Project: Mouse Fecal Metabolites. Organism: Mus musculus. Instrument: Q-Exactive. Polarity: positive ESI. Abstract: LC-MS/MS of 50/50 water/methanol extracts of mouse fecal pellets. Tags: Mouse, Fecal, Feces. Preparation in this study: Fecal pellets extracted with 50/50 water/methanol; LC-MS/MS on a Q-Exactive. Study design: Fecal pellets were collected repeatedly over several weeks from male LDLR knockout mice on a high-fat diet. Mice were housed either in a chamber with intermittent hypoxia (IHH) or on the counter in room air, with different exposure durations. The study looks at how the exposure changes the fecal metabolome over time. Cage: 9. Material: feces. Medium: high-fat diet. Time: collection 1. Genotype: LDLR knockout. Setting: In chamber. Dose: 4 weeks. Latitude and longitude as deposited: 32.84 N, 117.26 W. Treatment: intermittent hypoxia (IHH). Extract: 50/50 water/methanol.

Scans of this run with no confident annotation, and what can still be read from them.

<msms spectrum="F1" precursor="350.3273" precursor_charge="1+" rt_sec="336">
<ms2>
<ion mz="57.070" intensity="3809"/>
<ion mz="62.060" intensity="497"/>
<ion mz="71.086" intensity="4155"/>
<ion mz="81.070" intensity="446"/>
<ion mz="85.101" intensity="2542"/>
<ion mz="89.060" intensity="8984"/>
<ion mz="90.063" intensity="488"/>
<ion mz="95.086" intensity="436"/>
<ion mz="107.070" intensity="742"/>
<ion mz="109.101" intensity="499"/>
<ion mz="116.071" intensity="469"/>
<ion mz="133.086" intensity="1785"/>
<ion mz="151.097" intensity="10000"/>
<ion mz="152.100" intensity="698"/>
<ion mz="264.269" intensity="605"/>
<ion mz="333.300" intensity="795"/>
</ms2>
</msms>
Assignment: Tentatively 2-[2-(2-tridecoxyethoxy)ethoxy]ethanol, CCCCCCCCCCCCCOCCOCCOCCO or a related isomer (C19H40O4, [M+NH4]+). Likely class: Organooxygen compounds. Confidence 0.58.
Assigned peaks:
- 333.300 = C19H41O4+ loss of NH3
- 264.269 = C18H34N+ loss of CH10O4
- 151.097 = C6H15O4+ loss of C13H29N
- 109.101 = C8H13+
- 107.070 = C4H11O3+
- 95.086 = C7H11+
- 85.101 = C6H13+
- 81.070 = C6H9+
- 71.086 = C5H11+
- 57.070 = C4H9+
Possible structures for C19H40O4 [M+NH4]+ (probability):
- 2-[2-(2-tridecoxyethoxy)ethoxy]ethanol, CCCCCCCCCCCCCOCCOCCOCCO (0.58)
- 2-[2-[2-(11-methyldodecoxy)ethoxy]ethoxy]ethanol, CC(C)CCCCCCCCCCOCCOCCOCCO (0.07)
- not listed (0.35)

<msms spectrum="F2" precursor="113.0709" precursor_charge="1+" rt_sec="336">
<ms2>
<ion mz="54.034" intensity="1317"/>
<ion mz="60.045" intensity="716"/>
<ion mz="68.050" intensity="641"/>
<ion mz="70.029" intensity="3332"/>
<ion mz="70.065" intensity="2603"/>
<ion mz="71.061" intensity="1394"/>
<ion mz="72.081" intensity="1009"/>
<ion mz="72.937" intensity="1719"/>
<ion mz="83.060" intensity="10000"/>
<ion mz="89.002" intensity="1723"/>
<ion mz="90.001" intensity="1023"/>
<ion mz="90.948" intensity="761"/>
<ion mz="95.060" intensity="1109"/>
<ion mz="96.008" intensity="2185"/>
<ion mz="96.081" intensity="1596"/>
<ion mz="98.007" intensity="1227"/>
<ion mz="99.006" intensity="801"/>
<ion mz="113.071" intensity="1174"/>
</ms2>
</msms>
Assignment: Ion C5H9N2O+, likely [M+H]+ of C5H8N2O; structure open. Confidence 0.76.
Assigned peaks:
- 113.071 = C5H9N2O+ precursor
- 95.060 = C5H7N2+ loss of H2O
- 83.060 = C4H7N2+ loss of CH2O
- 71.061 = C3H7N2+ loss of C2H2O
- 70.065 = C4H8N+ loss of HNCO
- 70.029 = C3H4NO+ loss of C2H5N
- 68.050 = C4H6N+ loss of CH3NO
- 60.045 = C2H6NO+ loss of C3H3N
- 54.034 = C3H4N+ loss of C2H5NO

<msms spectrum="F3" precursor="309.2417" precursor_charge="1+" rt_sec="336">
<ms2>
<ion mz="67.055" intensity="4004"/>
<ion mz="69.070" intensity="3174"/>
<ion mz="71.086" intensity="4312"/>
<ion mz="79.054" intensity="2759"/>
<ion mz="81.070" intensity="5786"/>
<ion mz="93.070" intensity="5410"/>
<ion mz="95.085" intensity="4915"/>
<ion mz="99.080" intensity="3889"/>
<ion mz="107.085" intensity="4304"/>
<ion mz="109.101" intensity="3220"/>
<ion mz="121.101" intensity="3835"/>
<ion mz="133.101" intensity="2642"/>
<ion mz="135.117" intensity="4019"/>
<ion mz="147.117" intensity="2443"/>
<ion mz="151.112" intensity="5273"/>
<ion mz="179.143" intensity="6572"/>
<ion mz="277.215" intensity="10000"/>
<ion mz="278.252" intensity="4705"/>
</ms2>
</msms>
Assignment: Likely the lipid FA 18:3;O methyl ester (C19H32O3, [M+H]+). Confidence 0.74.
Assigned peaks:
- 277.215 = C18H29O2+ loss of CH4O
- 179.143 = C12H19O+ loss of C7H14O2
- 151.112 = C10H15O+ loss of C9H18O2
- 147.117 = C11H15+ loss of C8H18O3
- 135.117 = C10H15+ loss of C9H18O3
- 133.101 = C10H13+ loss of C9H20O3
- 121.101 = C9H13+ loss of C10H20O3
- 109.101 = C8H13+
- 107.085 = C8H11+
- 99.080 = C6H11O+
- 95.085 = C7H11+
- 93.070 = C7H9+
- 81.070 = C6H9+
- 79.054 = C6H7+
- 71.086 = C5H11+
- 69.070 = C5H9+
- 67.055 = C5H7+

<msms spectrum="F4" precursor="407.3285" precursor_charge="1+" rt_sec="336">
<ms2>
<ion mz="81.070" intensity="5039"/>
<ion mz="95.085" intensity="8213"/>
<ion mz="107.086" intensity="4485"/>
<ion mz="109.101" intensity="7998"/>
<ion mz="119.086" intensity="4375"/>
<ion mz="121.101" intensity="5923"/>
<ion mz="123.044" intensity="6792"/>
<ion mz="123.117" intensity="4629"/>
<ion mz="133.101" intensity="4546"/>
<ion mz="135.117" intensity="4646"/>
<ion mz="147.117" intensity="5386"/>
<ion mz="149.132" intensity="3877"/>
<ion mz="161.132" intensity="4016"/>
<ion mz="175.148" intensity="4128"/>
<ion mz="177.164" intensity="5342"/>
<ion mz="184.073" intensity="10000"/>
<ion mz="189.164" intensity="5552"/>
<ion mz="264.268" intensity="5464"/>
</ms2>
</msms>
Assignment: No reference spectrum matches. No confident formula. Fragments with one fitting formula: 161.132 C12H17+, 149.132 C11H17+, 147.117 C11H15+, 135.117 C10H15+, 133.101 C10H13+, 123.117 C9H15+, 121.101 C9H13+, 119.086 C9H11+, 109.101 C8H13+, 107.086 C8H11+, 95.085 C7H11+, 81.070 C6H9+.

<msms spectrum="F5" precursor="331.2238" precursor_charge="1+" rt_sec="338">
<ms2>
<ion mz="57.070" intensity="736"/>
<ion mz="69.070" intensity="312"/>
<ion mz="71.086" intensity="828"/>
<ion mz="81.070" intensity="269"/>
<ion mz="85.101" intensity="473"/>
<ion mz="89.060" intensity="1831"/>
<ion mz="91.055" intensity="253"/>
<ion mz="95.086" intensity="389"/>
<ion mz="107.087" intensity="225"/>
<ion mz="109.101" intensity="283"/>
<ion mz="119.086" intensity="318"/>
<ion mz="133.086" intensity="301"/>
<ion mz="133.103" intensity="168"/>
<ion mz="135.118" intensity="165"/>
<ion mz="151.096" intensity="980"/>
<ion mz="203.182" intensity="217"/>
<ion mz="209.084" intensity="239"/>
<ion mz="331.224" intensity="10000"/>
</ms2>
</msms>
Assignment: Tentative composition C19H32NaO3+. This ion alone may not settle the call. Confidence 0.83.
Assigned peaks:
- 331.224 = C19H32NaO3+ precursor
- 119.086 = C9H11+
- 109.101 = C8H13+
- 107.087 = C8H11+
- 95.086 = C7H11+
- 91.055 = C7H7+
- 85.101 = C6H13+
- 81.070 = C6H9+
- 71.086 = C5H11+
- 69.070 = C5H9+
- 57.070 = C4H9+

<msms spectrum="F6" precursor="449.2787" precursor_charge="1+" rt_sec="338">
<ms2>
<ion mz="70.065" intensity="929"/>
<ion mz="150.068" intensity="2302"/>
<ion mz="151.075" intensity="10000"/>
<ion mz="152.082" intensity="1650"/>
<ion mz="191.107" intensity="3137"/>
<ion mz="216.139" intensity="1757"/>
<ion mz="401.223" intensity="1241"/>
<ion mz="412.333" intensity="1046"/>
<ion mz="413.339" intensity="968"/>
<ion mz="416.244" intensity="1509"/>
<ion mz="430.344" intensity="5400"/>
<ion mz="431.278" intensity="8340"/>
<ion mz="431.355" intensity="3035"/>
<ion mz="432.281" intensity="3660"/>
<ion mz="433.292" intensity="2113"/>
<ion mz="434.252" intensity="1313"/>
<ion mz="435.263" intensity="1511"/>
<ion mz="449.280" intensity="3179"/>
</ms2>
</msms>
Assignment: Tentative composition C28H37N2O3+. This scan alone may not settle the call. Confidence 0.76.
Assigned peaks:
- 449.280 = C28H37N2O3+ precursor
- 435.263 = C27H35N2O3+ loss of CH2
- 401.223 = C26H29N2O2+ loss of C2H8O
- 216.139 = C14H18NO+
- 191.107 = C12H15O2+
- 151.075 = C9H11O2+
- 70.065 = C4H8N+

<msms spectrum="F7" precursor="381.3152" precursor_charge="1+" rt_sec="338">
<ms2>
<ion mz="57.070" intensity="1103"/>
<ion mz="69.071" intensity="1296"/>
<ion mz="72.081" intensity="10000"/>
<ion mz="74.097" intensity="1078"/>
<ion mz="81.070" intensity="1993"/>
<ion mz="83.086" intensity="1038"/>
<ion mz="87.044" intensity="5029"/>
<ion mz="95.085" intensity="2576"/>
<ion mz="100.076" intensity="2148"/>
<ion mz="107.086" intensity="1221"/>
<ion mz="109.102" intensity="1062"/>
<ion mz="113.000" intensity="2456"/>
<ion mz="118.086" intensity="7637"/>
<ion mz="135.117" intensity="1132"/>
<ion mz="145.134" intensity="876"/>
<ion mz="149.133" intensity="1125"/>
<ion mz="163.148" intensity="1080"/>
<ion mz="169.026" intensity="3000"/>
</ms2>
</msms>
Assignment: Tentative composition C27H41O+. This ion alone may not settle the call. Much of the strong signal is not assigned to this ion.

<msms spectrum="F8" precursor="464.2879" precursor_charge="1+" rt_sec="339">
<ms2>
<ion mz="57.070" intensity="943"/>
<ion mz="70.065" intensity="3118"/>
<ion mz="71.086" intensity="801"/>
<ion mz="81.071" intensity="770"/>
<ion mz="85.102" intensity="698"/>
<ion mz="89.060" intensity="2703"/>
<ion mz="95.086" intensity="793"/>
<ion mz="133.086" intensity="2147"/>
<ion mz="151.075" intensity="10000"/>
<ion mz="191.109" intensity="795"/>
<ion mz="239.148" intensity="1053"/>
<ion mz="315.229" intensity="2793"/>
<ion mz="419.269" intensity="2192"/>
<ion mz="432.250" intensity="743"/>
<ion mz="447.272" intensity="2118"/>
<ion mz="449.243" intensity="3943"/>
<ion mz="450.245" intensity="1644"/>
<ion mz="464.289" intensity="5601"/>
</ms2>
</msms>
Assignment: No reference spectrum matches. No confident formula. Neutral losses: CH3NO to 419.269. Fragments with one fitting formula: 95.086 C7H11+, 89.060 C4H9O2+, 85.102 C6H13+, 81.071 C6H9+, 71.086 C5H11+, 70.065 C4H8N+, 57.070 C4H9+.

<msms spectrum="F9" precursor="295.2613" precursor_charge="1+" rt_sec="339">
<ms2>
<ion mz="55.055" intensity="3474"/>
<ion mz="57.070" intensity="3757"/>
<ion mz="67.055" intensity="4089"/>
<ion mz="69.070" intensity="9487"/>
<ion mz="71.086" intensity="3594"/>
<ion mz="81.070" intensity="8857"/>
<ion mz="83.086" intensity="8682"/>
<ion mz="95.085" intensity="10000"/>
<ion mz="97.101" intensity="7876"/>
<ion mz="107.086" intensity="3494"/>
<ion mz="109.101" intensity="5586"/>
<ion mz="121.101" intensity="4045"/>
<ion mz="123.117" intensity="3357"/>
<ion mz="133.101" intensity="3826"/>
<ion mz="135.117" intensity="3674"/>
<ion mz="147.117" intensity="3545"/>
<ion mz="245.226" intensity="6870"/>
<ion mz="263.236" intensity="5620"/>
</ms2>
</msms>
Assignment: Tentatively the lipid FA 18:1;O methyl ester (C19H36O3, [M+H-H2O]+). Confidence 0.66.
Assigned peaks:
- 263.236 = C18H31O+ loss of CH4O
- 245.226 = C18H29+ loss of CH6O2
- 147.117 = C11H15+ loss of C8H20O2
- 135.117 = C10H15+ loss of C9H20O2
- 133.101 = C10H13+ loss of C9H22O2
- 123.117 = C9H15+ loss of C10H20O2
- 121.101 = C9H13+ loss of C10H22O2
- 109.101 = C8H13+ loss of C11H22O2
- 107.086 = C8H11+ loss of C11H24O2
- 97.101 = C7H13+ loss of C12H22O2
- 95.085 = C7H11+
- 83.086 = C6H11+
- 81.070 = C6H9+
- 71.086 = C5H11+
- 69.070 = C5H9+
- 67.055 = C5H7+
- 57.070 = C4H9+
- 55.055 = C4H7+

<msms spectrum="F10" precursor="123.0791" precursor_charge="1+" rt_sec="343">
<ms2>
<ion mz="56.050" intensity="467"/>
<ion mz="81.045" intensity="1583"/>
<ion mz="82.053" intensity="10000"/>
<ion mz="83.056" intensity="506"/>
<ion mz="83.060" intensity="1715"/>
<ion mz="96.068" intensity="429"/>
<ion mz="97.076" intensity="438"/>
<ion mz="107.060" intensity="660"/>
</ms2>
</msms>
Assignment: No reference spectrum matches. No confident formula. Fragments with one fitting formula: 83.060 C4H7N2+, 81.045 C4H5N2+.

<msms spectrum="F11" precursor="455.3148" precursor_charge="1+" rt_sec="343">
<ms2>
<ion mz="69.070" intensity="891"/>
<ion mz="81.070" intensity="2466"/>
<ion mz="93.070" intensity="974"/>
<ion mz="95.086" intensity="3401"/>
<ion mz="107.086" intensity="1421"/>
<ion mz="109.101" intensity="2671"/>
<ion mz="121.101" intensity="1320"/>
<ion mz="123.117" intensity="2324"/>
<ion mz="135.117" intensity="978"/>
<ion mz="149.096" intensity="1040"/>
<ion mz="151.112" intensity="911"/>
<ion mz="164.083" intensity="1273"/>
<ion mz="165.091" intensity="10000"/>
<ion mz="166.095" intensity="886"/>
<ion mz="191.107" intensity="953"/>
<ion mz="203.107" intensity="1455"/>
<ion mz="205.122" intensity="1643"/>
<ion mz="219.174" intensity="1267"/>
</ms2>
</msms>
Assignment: Tentatively 13'-carboxy-alpha-tocotrienol, CC(=CCCC(C)=CCCC1(C)CCc2c(C)c(O)c(C)c(C)c2O1)CCC=C(C)C(=O)O or a related isomer (C29H42O4, [M+H]+). Likely class: Prenol lipids. Confidence 0.52.
Assigned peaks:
- 219.174 = C15H23O+
- 205.122 = C13H17O2+
- 203.107 = C13H15O2+
- 191.107 = C12H15O2+
- 165.091 = C10H13O2+
- 151.112 = C10H15O+
- 149.096 = C10H13O+
- 135.117 = C10H15+
- 123.117 = C9H15+
- 121.101 = C9H13+
- 109.101 = C8H13+
- 107.086 = C8H11+
- 95.086 = C7H11+
- 93.070 = C7H9+
- 81.070 = C6H9+
- 69.070 = C5H9+
Possible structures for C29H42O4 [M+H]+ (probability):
- 13'-carboxy-alpha-tocotrienol, CC(=CCCC(C)=CCCC1(C)CCc2c(C)c(O)c(C)c(C)c2O1)CCC=C(C)C(=O)O (0.36)
- CC(=CCCC1(C)CCc2cc(O)c(C)c(C)c2O1)CCC=C(C)CC(C)C=C(C)C(=O)O (0.07)
- not listed (0.57)

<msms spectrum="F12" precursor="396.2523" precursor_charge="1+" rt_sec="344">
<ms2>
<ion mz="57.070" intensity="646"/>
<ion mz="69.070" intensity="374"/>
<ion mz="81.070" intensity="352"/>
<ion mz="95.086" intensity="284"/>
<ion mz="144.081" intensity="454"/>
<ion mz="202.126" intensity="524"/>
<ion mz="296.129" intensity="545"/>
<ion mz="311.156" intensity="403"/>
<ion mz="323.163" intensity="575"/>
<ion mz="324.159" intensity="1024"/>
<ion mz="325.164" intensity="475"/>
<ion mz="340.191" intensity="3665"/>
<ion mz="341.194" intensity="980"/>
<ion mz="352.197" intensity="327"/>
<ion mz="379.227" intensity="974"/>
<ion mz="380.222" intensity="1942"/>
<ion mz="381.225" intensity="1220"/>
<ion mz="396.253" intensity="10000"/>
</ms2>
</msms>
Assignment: Tentative composition C25H34NO3+. Confidence 0.54.
Assigned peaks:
- 396.253 = C25H34NO3+ precursor
- 380.222 = C24H30NO3+ loss of CH4
- 379.227 = C25H31O3+ loss of NH3
- 340.191 = C21H26NO3+ loss of C4H8
- 324.159 = C20H22NO3+ loss of C5H12
- 323.163 = C21H23O3+ loss of C4H11N
- 296.129 = C18H18NO3+ loss of C7H16
- 144.081 = C10H10N+
- 95.086 = C7H11+
- 81.070 = C6H9+
- 69.070 = C5H9+
- 57.070 = C4H9+

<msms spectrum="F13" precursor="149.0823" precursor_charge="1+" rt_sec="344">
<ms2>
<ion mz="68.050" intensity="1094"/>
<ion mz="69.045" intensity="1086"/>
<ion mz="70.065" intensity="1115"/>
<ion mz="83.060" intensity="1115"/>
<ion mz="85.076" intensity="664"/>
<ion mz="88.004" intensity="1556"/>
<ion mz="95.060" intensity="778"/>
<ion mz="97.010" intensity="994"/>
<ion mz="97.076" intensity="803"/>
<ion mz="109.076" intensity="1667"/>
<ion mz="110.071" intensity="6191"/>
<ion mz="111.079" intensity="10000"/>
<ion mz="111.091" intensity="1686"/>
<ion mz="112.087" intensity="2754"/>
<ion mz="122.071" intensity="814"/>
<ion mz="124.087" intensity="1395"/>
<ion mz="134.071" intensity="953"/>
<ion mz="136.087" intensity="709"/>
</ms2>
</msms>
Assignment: The ion is C7H9N4+. This scan alone may not settle the call.

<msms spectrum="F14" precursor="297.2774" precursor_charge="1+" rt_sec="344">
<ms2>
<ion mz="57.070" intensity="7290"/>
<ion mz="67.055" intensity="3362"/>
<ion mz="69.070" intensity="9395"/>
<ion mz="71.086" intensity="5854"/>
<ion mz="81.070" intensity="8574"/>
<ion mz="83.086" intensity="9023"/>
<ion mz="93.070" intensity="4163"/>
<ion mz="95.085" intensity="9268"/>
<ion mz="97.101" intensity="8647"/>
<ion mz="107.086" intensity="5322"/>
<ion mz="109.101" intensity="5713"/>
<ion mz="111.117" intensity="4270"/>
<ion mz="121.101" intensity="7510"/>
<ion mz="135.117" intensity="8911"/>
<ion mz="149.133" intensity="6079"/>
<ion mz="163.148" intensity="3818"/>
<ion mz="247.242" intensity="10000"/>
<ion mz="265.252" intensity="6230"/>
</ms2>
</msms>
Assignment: Tentatively the lipid FA 18:1 methyl ester (C19H36O2, [M+H]+). Confidence 0.65.
Assigned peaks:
- 265.252 = C18H33O+ loss of CH4O
- 247.242 = C18H31+ loss of CH6O2
- 163.148 = C12H19+ loss of C7H18O2
- 149.133 = C11H17+ loss of C8H20O2
- 135.117 = C10H15+ loss of C9H22O2
- 121.101 = C9H13+ loss of C10H24O2
- 111.117 = C8H15+ loss of C11H22O2
- 109.101 = C8H13+ loss of C11H24O2
- 107.086 = C8H11+ loss of C11H26O2
- 97.101 = C7H13+
- 95.085 = C7H11+
- 93.070 = C7H9+
- 83.086 = C6H11+
- 81.070 = C6H9+
- 71.086 = C5H11+
- 69.070 = C5H9+
- 67.055 = C5H7+
- 57.070 = C4H9+

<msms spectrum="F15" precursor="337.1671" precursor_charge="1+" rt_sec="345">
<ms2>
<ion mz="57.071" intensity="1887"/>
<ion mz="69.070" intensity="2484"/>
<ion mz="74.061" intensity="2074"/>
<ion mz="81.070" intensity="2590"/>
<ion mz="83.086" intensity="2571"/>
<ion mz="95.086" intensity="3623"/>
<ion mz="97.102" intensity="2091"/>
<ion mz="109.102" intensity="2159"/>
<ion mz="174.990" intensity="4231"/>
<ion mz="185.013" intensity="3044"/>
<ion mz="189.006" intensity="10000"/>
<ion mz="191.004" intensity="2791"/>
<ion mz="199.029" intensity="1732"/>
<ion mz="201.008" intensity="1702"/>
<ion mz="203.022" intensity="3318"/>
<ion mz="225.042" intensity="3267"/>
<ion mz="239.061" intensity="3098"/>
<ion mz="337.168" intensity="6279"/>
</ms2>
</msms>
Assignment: Likely metal adduct ion. This scan alone may not settle the call. Confidence 0.86.

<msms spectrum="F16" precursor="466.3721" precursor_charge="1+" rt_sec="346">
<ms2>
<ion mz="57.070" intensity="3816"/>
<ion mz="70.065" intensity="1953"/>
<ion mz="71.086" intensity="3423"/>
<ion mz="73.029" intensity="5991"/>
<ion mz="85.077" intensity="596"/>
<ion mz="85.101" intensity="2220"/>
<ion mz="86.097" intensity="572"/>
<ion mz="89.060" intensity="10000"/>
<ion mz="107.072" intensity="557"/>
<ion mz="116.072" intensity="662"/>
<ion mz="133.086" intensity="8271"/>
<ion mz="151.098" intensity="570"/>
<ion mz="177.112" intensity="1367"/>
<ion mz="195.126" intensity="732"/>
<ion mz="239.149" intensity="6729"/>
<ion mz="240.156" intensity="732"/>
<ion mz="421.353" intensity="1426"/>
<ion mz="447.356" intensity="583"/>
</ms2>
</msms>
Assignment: Ion C24H52NO7+, likely [M+NH4]+ of C24H48O7; structure open. Likely class: Carboxylic acids and derivatives. Confidence 0.88.
Assigned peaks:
- 421.353 = C23H49O6+ loss of CH3NO
- 239.149 = C10H23O6+
- 107.072 = C4H11O3+
- 85.101 = C6H13+
- 73.029 = C3H5O2+
- 71.086 = C5H11+
- 57.070 = C4H9+
Possible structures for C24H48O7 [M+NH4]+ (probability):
- CCCCCCCCCCCCCC(=O)OCCOCCOCCOCCOCCO (0.07)
- CCCCCCCCCCCCCOCCOCCOCCOCCOCCOC=O (in silico) (0.07)
- CCCCCCCCCCCCOCCOCCOCCOCCOCCOC(C)=O (0.04)
- not listed (0.82)

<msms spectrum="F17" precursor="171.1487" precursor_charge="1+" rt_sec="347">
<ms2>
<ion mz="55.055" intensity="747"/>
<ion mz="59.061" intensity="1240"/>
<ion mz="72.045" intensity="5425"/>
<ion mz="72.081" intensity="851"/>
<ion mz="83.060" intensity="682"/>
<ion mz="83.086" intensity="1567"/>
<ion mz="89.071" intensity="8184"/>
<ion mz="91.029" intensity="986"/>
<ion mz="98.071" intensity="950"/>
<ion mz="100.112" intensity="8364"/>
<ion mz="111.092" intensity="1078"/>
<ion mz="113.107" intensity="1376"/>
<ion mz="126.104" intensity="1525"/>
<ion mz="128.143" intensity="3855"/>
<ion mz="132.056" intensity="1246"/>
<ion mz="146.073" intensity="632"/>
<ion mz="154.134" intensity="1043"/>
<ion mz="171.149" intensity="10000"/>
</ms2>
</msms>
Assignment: Ion C9H19N2O+, likely [M+H]+ of C9H18N2O; structure open. Confidence 0.89.
Assigned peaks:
- 171.149 = C9H19N2O+ precursor
- 128.143 = C8H18N+ loss of HNCO
- 113.107 = C6H13N2+ loss of C3H6O
- 111.092 = C6H11N2+ loss of C3H8O
- 100.112 = C6H14N+ loss of C3H5NO
- 89.071 = C3H9N2O+ loss of C6H10
- 83.086 = C6H11+ loss of C3H8N2O
- 83.060 = C4H7N2+ loss of C5H12O
- 72.081 = C4H10N+ loss of C5H9NO
- 72.045 = C3H6NO+ loss of C6H13N
- 59.061 = C2H7N2+ loss of C7H12O
- 55.055 = C4H7+ loss of C5H12N2O

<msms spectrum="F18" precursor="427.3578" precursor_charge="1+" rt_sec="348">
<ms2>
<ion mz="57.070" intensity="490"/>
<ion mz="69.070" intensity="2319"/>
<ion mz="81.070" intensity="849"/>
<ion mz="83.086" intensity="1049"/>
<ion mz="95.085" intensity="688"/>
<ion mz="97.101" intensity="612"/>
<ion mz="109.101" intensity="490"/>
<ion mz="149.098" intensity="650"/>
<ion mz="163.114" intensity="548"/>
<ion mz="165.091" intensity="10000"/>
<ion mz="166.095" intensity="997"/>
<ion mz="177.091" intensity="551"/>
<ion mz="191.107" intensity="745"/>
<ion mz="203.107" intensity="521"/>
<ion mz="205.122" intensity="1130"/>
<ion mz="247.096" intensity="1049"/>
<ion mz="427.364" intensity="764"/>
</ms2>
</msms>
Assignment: Ion C29H47O2+, likely [M+H]+ of C29H46O2; structure open. Likely class: Prenol lipids. Confidence 0.84.
Assigned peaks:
- 205.122 = C13H17O2+
- 203.107 = C13H15O2+
- 191.107 = C12H15O2+
- 177.091 = C11H13O2+
- 165.091 = C10H13O2+
- 109.101 = C8H13+
- 97.101 = C7H13+
- 95.085 = C7H11+
- 83.086 = C6H11+
- 81.070 = C6H9+
- 69.070 = C5H9+
- 57.070 = C4H9+
Possible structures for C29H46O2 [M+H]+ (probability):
- CC(C)=CCCC(C)=CCCC(C)CCCC1(C)CCc2c(C)c(O)c(C)c(C)c2O1 (0.49)
- not listed (0.51)

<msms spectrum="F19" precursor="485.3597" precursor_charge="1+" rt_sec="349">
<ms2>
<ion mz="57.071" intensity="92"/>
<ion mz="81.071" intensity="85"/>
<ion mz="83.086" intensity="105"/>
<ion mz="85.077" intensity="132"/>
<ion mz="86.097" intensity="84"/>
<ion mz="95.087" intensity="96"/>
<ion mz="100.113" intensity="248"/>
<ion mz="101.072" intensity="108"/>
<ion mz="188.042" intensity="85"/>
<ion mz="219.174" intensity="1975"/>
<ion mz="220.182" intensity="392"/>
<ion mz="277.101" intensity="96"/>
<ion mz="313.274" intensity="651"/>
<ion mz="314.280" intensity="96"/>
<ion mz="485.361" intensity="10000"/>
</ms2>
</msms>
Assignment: Tentatively Cc1c(C)c2c(c(C)c1O)CCC(C)(CCCC(C)CCCC(C)(O)CCCC(C)(C)O)O2 or a related isomer (C29H50O4, [M+Na]+). Likely class: Prenol lipids. This ion alone may not settle the call. Confidence 0.52.
Assigned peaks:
- 485.361 = C29H50NaO4+ precursor
- 313.274 = C19H37O3+ loss of C10H13NaO
- 219.174 = C15H23O+
- 95.087 = C7H11+
- 83.086 = C6H11+
- 81.071 = C6H9+
- 57.071 = C4H9+

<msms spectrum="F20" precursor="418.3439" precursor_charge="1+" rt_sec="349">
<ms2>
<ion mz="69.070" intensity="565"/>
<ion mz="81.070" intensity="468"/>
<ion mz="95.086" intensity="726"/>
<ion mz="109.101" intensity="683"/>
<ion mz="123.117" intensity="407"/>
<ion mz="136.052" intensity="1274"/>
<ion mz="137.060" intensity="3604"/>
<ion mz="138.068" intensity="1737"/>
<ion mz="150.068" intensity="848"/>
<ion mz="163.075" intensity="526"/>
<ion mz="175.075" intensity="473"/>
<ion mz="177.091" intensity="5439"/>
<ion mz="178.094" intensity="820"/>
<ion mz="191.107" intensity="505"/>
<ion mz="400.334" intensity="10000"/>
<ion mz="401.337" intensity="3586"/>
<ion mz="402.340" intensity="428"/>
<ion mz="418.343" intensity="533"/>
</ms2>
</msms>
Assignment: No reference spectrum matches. Tentative formulas, best first: C25H44N3O2+, score 0.71. Top candidate: [M+H]+ of C25H43N3O2. Assuming C25H44N3O2+: assigned ions: 400.334 C25H42N3O+, 191.107 C12H15O2+, 177.091 C11H13O2+, 175.075 C11H11O2+, 163.075 C10H11O2+, 137.060 C8H9O2+, 123.117 C9H15+, 109.101 C8H13+, 95.086 C7H11+, 81.070 C6H9+, 69.070 C5H9+. Neutral losses: H2O to 400.334.

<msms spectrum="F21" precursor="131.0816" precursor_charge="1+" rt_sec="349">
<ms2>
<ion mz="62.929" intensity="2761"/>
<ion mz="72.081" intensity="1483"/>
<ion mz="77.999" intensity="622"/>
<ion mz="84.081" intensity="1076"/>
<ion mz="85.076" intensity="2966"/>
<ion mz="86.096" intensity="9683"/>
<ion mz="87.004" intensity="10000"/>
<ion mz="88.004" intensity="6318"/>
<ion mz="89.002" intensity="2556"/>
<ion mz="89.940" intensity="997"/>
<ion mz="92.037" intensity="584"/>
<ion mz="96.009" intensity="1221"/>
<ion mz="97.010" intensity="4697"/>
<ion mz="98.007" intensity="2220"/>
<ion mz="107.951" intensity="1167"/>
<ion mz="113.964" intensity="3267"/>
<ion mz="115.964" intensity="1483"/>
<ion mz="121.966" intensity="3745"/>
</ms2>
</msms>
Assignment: Tentative composition C5H11N2O2+. This scan alone may not settle the call. Much of the strong signal is not assigned to this ion.

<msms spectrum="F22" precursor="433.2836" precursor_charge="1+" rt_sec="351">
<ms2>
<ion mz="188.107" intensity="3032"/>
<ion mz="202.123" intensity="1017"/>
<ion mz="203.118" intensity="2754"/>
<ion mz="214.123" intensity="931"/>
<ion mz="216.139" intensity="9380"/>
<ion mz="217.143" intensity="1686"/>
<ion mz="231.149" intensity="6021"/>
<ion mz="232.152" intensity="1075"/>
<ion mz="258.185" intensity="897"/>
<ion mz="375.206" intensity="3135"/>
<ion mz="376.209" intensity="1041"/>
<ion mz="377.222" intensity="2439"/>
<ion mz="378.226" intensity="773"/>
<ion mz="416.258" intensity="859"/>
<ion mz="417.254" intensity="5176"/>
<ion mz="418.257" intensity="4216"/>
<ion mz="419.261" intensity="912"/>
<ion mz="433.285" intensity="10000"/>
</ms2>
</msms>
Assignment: [M+H]+ of C28H36N2O2, probably CCOc1ccc2c(c1)C(C)=CC(C)(C)N2c1cc(OCC)cc2c1NC(C)(C)C=C2C. Likely class: Quinolines and derivatives. Confidence 0.77.
Assigned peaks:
- 433.285 = C28H37N2O2+ precursor
- 417.254 = C27H33N2O2+ loss of CH4
- 416.258 = C28H34NO2+ loss of NH3
- 377.222 = C24H29N2O2+ loss of C4H8
- 375.206 = C24H27N2O2+ loss of C4H10
- 258.185 = C17H24NO+ loss of C11H13NO
- 231.149 = C14H19N2O+
- 216.139 = C14H18NO+
- 214.123 = C14H16NO+
- 203.118 = C12H15N2O+
- 202.123 = C13H16NO+
- 188.107 = C12H14NO+
Possible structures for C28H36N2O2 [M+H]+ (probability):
- CCOc1ccc2c(c1)C(C)=CC(C)(C)N2c1cc(OCC)cc2c1NC(C)(C)C=C2C (0.77)
- not listed (0.23)

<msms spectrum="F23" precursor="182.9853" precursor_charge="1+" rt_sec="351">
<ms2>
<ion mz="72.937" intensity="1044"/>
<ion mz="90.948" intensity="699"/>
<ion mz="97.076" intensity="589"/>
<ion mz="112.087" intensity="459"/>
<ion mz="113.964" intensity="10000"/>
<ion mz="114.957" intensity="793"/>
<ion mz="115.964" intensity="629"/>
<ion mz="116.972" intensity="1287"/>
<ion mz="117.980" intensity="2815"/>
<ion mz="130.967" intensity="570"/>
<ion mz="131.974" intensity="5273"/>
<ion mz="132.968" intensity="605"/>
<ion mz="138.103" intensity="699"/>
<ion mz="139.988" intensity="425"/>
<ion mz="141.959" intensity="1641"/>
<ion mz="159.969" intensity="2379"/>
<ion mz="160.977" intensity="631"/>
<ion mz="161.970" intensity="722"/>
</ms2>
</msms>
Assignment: Likely inorganic or metal-containing ion. Confidence 0.80.

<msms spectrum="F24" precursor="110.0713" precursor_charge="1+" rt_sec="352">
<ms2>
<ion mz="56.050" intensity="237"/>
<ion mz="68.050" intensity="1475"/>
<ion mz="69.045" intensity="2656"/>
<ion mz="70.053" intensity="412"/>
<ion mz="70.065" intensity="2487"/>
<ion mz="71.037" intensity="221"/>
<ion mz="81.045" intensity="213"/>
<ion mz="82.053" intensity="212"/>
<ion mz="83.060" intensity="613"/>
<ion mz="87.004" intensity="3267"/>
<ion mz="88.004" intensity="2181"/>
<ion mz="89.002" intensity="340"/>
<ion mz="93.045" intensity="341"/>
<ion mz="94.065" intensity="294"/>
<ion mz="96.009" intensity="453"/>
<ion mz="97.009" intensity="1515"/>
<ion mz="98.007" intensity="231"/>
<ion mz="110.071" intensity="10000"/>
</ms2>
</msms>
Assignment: The ion is C5H8N3+. This scan alone may not settle the call.

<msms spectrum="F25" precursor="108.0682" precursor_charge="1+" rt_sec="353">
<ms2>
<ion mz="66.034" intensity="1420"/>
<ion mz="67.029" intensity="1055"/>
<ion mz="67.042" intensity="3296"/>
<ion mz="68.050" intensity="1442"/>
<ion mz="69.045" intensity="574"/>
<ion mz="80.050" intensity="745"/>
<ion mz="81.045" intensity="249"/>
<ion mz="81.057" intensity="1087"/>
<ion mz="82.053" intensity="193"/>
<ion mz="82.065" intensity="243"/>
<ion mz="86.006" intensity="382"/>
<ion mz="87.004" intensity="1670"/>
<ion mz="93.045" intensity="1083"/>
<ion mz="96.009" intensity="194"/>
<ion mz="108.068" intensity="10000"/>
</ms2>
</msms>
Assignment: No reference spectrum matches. No confident formula. Neutral losses: HCN to 81.057. Fragments with one fitting formula: 81.045 C4H5N2+, 80.050 C5H6N+, 69.045 C3H5N2+, 68.050 C4H6N+, 67.029 C3H3N2+, 66.034 C4H4N+.
